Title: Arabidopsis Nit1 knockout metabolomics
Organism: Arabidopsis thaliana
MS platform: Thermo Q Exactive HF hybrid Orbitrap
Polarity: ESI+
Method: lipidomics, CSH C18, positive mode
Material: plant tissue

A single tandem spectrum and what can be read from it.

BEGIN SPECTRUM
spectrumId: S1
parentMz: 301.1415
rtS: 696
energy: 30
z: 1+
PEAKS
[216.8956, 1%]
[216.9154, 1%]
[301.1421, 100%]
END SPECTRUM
Ion formula C16H22NaO4+; adduct and structure open. This scan alone may not settle the call.
